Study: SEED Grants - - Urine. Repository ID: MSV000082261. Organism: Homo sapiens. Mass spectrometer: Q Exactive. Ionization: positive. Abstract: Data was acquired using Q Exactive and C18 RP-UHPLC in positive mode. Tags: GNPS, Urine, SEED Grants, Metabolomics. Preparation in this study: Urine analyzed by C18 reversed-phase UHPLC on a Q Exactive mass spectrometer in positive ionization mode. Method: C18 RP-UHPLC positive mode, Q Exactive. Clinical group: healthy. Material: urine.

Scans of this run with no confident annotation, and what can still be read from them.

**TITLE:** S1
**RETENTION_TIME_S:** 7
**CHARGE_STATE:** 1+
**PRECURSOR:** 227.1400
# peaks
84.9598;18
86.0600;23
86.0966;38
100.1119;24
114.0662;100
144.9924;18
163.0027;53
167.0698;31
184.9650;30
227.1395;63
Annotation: Low-mass fragments fit 100.1119 C6H14N+, 86.0966 C5H12N+, 86.0600 C4H8NO+. Commonly read as 86.0966 (leucine or isoleucine immonium), though other structures fit. No confident formula. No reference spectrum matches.

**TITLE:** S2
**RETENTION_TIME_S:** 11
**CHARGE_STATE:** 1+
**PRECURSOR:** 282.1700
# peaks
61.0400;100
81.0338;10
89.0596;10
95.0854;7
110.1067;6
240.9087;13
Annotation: Low-mass fragments fit 95.0854 C7H11+, 89.0596 C4H9O2+, 81.0338 C5H5O+. No confident formula. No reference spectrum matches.

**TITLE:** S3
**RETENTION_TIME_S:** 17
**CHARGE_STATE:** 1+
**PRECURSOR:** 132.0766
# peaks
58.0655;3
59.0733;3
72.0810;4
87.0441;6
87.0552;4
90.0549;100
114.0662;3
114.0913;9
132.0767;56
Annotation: [M+H]+ of C4H9N3O2, probably Creatine, CN(CC(=O)O)C(=N)N. Likely class: Carboxylic acids and derivatives.
Chance of each structure for C4H9N3O2 [M+H]+: 0.83 Creatine, CN(CC(=O)O)C(=N)N | 0.17 something else
Annotated peaks: 90.0549: C3H8NO2+ loss of CH2N2 | 132.0767: precursor

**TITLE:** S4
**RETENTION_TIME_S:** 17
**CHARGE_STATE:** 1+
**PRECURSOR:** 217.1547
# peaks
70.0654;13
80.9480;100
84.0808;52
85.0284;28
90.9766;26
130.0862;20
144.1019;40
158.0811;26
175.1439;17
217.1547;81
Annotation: Ion formula probably C10H21N2O3+. Likely class: Carboxylic acids and derivatives.
Annotated peaks: 70.0654: C4H8N+ loss of C6H13NO3 | 84.0808: C5H10N+ loss of C5H11NO3 | 85.0284: C4H5O2+ loss of C6H16N2O | 130.0862: C6H12NO2+ loss of C4H9NO | 144.1019: C7H14NO2+ loss of C3H7NO | 158.0811: C7H12NO3+ loss of C3H9N | 175.1439: C8H19N2O2+ loss of C2H2O | 217.1547: precursor

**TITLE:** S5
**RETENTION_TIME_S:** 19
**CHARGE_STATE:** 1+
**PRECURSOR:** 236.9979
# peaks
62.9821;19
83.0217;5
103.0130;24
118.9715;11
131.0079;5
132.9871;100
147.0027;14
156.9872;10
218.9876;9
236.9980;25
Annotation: Likely inorganic or metal-containing ion. This scan alone may not settle the call.

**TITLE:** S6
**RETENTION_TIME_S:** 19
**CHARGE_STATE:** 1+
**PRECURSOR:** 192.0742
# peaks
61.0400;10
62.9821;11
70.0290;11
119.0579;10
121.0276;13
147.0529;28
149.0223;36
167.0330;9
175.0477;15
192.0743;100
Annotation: Likely formula C7H11N3O2 ([M+Na]+, ion C7H11N3NaO2+).
Chance of each structure: 0.17 1-Methyl-L-histidine, Cn1cnc(CC(N)C(=O)O)c1 as [M+Na]+ | 0.08 3-methylhistidine, C[n+]1c[nH]cc1CC(N)C(=O)O as [M+Na]+ | 0.75 something else
Annotated peaks: 70.0290: C3H4NO+ loss of C4H7N2NaO | 119.0579: C5H8N2Na+ loss of C2H3NO2 | 147.0529: C6H8N2NaO+ loss of CH3NO | 175.0477: C7H8N2NaO2+ loss of NH3 | 192.0743: precursor

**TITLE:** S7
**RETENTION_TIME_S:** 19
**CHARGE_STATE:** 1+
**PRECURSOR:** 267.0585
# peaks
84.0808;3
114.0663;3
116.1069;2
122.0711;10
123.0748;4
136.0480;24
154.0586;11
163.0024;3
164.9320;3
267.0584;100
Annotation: Low-mass fragments fit 114.0663 C4H8N3O+, 84.0808 C5H10N+. No confident formula. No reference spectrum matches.

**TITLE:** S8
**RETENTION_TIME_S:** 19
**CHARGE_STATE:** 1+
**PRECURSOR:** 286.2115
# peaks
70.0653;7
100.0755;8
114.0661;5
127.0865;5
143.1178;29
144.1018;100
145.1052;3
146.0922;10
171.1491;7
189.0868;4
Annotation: Formula candidates: C14H28N3O3+ (score 0.58, explains 87%). Top candidate: [M+H]+ of C14H27N3O3. Under C14H28N3O3+: assigned ions: 171.1491 C9H19N2O+, 146.0922 C5H12N3O2+, 144.1018 C7H14NO2+, 143.1178 C7H15N2O+, 127.0865 C6H11N2O+, 114.0661 C4H8N3O+, 100.0755 C5H10NO+, 70.0653 C4H8N+. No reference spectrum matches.

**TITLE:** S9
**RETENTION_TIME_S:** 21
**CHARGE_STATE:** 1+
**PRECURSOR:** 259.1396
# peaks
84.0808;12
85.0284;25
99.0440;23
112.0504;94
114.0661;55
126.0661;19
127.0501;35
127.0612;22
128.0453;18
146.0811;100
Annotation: Likely formula C10H18N4O4 ([M+H]+, ion C10H19N4O4+).
Annotated peaks: 84.0808: C5H10N+ loss of C5H9N3O4 | 85.0284: C4H5O2+ loss of C6H14N4O2 | 99.0440: C5H7O2+ loss of C5H12N4O2 | 112.0504: C4H6N3O+ loss of C6H13NO3 | 114.0661: C4H8N3O+ loss of C6H11NO3 | 126.0661: C5H8N3O+ loss of C5H11NO3 | 127.0501: C5H7N2O2+ loss of C5H12N2O2 | 127.0612: C4H7N4O+ loss of C6H12O3 | 128.0453: C4H6N3O2+ loss of C6H13NO2 | 146.0811: C6H12NO3+ loss of C4H7N3O

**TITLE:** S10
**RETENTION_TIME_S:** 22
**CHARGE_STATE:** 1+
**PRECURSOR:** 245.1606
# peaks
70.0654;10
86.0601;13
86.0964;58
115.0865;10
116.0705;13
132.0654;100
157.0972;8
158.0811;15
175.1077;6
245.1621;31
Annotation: Likely formula C10H20N4O3 ([M+H]+, ion C10H21N4O3+). Likely class: Carboxylic acids and derivatives.
Annotated peaks: 70.0654: C4H8N+ loss of C6H13N3O3 | 86.0601: C4H8NO+ loss of C6H13N3O2 | 86.0964: C5H12N+ loss of C5H9N3O3 | 115.0865: C5H11N2O+ loss of C5H10N2O2 | 116.0705: C5H10NO2+ loss of C5H11N3O | 132.0654: C5H10NO3+ loss of C5H11N3 | 157.0972: C7H13N2O2+ loss of C3H8N2O | 158.0811: C7H12NO3+ loss of C3H9N3 | 175.1077: C7H15N2O3+ loss of C3H6N2 | 245.1621: precursor

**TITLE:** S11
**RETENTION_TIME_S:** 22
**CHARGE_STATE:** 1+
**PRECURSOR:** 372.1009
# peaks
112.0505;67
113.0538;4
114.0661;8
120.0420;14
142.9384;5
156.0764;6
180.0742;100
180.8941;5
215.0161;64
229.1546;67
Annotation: Low-mass fragments fit 156.0764 C6H10N3O2+, 114.0661 C4H8N3O+, 112.0505 C4H6N3O+. No confident formula. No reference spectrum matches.

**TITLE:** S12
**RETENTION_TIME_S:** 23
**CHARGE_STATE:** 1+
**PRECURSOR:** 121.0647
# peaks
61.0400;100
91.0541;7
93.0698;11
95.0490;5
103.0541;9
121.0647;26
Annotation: The ion is C8H9O+. Much of the strong signal is not assigned to this ion.

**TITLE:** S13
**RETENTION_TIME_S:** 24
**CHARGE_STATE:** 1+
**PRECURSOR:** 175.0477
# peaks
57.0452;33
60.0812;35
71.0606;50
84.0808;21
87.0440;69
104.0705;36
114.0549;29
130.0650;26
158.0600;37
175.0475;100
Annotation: Ion formula probably C7H8N2NaO2+. This ion alone may not settle the call.

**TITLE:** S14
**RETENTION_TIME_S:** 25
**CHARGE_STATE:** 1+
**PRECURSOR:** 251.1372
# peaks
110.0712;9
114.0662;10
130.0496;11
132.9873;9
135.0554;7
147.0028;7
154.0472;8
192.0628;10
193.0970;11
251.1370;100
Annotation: Precursor loses C3H9N to 192.0628. Low-mass fragments fit 130.0496 C5H8NO3+, 114.0662 C4H8N3O+. No confident formula. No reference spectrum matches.

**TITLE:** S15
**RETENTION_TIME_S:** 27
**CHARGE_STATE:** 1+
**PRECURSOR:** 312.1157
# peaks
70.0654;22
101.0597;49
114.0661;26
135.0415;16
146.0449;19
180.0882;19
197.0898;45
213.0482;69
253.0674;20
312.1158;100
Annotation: Likely formula C11H19N3O6 ([M+Na]+, ion C11H19N3NaO6+). This ion alone may not settle the call.
Annotated peaks: 70.0654: C4H8N+ | 101.0597: C5H9O2+ | 114.0661: C4H8N3O+ loss of C7H11NaO5 | 135.0415: C6H8NaO2+ loss of C5H11N3O4 | 146.0449: C5H8NO4+ loss of C6H11N2NaO2 | 197.0898: C7H14N2NaO3+ loss of C4H5NO3 | 213.0482: C6H10N2NaO5+ loss of C5H9NO | 253.0674: C10H14NaO6+ loss of CH5N3 | 312.1158: precursor

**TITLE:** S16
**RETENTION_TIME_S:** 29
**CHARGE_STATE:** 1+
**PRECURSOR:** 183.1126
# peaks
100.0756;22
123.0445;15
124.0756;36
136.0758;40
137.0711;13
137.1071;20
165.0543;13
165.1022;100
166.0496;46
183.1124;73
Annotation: Likely formula C9H14N2O2 ([M+H]+, ion C9H15N2O2+).
Annotated peaks: 100.0756: C5H10NO+ loss of C4H5NO | 123.0445: C7H7O2+ loss of C2H8N2 | 124.0756: C7H10NO+ loss of C2H5NO | 136.0758: C8H10NO+ loss of CH5NO | 137.0711: C7H9N2O+ loss of C2H6O | 137.1071: C8H13N2+ loss of CH2O2 | 165.1022: C9H13N2O+ loss of H2O | 183.1124: precursor

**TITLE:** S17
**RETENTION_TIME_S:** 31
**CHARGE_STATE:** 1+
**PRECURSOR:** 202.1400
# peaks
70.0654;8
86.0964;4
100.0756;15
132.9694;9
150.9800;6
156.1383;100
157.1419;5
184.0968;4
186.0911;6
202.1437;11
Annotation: No confident formula. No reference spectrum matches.

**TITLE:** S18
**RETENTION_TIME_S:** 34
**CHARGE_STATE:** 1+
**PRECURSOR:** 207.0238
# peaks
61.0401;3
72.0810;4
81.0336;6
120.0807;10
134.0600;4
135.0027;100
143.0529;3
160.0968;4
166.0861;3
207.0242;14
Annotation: Low-mass fragments fit 81.0336 C5H5O+. Formula candidates: C8H12ClO2S+ (score 0.12, explains 49%). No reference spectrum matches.

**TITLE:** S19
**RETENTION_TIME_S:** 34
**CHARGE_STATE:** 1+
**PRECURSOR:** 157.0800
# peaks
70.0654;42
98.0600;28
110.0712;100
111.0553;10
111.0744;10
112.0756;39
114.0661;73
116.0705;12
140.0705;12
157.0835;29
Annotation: Ion formula probably C6H10N3O2+. The selected precursor is its M+1 isotope peak.

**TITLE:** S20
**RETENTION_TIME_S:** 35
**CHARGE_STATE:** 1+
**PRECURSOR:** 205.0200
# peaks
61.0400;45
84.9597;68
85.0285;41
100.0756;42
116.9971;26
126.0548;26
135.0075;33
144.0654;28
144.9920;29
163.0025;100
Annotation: No confident formula. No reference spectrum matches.

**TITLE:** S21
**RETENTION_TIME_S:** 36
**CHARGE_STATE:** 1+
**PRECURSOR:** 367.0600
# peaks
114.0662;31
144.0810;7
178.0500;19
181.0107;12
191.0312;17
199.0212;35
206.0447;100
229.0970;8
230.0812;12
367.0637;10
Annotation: Low-mass fragments fit 144.0810 C10H10N+, 114.0662 C4H8N3O+. Formula candidates: C12H17N4NaO4PS+ (score 0.08, explains 100%). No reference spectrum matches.

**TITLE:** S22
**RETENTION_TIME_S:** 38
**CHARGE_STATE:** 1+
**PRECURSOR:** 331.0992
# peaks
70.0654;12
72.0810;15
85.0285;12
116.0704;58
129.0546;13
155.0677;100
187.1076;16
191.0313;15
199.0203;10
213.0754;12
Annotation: Precursor loses C6H8O6 to 155.0677. Low-mass fragments fit 129.0546 C6H9O3+, 116.0704 C5H10NO2+, 85.0285 C4H5O2+, 72.0810 C4H10N+, 70.0654 C4H8N+. No confident formula. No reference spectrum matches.

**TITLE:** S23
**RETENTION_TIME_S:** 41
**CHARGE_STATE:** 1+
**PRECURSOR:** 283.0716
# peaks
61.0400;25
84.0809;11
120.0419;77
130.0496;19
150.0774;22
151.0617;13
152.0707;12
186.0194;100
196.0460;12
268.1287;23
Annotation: Likely formula C10H16N2O4S ([M+Na]+, ion C10H16N2NaO4S+). Likely class: Carboxylic acids and derivatives. This ion alone may not settle the call.
Annotated peaks: 84.0809: C5H10N+ loss of C5H6NNaO4S | 120.0419: C5H7NNaO+ loss of C5H9NO3S | 130.0496: C5H8NO3+ loss of C5H8NNaOS | 151.0617: C8H9NO2+• | 152.0707: C8H10NO2+ loss of C2H6NNaO2S | 186.0194: C5H9NNaO3S+ loss of C5H7NO

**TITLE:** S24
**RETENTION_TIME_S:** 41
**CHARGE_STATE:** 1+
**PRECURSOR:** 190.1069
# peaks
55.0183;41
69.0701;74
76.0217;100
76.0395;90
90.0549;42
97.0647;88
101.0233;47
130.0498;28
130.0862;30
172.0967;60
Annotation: The ion is C8H16NO4+. Likely class: Carboxylic acids and derivatives.
Annotated peaks: 55.0183: C3H3O+ loss of C5H13NO3 | 69.0701: C5H9+ loss of C3H7NO4 | 76.0395: C2H6NO2+ loss of C6H10O2 | 90.0549: C3H8NO2+ loss of C5H8O2 | 97.0647: C6H9O+ loss of C2H7NO3 | 101.0233: C4H5O3+ loss of C4H11NO | 130.0498: C5H8NO3+ loss of C3H8O | 130.0862: C6H12NO2+ loss of C2H4O2 | 172.0967: C8H14NO3+ loss of H2O

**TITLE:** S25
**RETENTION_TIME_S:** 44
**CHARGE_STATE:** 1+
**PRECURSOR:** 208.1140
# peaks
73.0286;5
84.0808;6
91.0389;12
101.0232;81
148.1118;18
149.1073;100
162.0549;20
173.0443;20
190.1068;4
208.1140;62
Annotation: Low-mass fragments fit 148.1118 C10H14N+, 84.0808 C5H10N+. No confident formula. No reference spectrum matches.

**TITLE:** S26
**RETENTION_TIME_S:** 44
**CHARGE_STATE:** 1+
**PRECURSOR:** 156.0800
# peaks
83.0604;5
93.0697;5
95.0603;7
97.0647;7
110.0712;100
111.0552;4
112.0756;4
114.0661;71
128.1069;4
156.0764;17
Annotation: Low-mass fragments fit 97.0647 C6H9O+. No confident formula. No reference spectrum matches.

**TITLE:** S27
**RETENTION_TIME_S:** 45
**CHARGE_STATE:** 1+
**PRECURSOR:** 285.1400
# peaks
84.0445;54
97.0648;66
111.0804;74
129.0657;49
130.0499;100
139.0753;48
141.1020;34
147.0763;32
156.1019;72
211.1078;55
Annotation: Low-mass fragments fit 147.0763 C5H11N2O3+, 141.1020 C7H13N2O+, 129.0657 C5H9N2O2+, 84.0445 C4H6NO+. Commonly read as 84.0445 (glutamate or glutamine fragment), though other structures fit. No confident formula. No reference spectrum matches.

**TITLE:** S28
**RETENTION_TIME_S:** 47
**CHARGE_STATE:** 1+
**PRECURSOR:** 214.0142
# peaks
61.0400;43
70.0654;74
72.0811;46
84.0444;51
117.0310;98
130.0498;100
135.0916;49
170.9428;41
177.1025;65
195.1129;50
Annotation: No confident formula. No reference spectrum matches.

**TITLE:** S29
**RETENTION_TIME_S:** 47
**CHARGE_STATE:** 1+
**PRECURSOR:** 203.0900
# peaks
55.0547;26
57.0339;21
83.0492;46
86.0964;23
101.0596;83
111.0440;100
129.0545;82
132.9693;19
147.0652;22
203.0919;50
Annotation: Low-mass fragments fit 147.0652 C6H11O4+, 129.0545 C6H9O3+, 111.0440 C6H7O2+, 101.0596 C5H9O2+, 83.0492 C5H7O+, 57.0339 C3H5O+, 55.0547 C4H7+. No confident formula. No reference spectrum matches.

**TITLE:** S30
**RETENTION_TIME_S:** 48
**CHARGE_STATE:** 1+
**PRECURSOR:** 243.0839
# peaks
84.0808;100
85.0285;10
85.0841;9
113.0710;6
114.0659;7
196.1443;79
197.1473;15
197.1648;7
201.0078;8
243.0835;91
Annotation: Low-mass fragments fit 114.0659 C4H8N3O+, 113.0710 C5H9N2O+, 85.0285 C4H5O2+, 84.0808 C5H10N+. Commonly read as 84.0808 (lysine or pipecolate immonium), though other structures fit. No confident formula. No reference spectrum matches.

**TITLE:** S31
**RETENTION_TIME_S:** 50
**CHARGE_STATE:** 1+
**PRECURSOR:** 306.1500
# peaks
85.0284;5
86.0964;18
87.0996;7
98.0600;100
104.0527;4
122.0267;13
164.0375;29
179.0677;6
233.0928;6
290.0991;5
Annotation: Low-mass fragments fit 98.0600 C5H8NO+, 86.0964 C5H12N+, 85.0284 C4H5O2+. Commonly read as 86.0964 (leucine or isoleucine immonium), though other structures fit. No confident formula. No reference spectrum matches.

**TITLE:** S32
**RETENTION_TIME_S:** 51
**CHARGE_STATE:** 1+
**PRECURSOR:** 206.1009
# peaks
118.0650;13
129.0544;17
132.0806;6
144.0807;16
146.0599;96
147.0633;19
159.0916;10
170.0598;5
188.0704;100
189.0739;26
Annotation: Ion formula probably C8H16NO5+. This scan alone may not settle the call. Much of the strong signal is not assigned to this ion.

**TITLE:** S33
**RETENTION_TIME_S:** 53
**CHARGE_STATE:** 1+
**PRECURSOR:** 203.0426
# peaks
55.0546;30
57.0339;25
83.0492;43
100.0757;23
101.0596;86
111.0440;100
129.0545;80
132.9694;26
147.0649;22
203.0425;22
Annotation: Ion formula probably C8H8N2NaO3+. This ion alone may not settle the call.
Annotated peaks: 55.0546: C4H7+ loss of C4HN2NaO3 | 57.0339: C3H5O+ loss of C5H3N2NaO2 | 83.0492: C5H7O+ loss of C3HN2NaO2 | 111.0440: C6H7O2+ loss of C2HN2NaO | 129.0545: C7H8NNa+• | 203.0425: precursor

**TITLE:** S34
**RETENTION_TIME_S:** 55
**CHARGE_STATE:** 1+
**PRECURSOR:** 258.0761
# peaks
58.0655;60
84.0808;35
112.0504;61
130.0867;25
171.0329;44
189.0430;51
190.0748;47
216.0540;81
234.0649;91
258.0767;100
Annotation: Likely formula C9H17NO4S ([M+Na]+, ion C9H17NNaO4S+). Likely class: Carboxylic acids and derivatives. This ion alone may not settle the call.
Annotated peaks: 58.0655: C3H8N+ | 84.0808: C5H10N+ loss of C4H7NaO4S | 130.0867: C6H12NO2+ loss of C3H5NaO2S | 258.0767: precursor
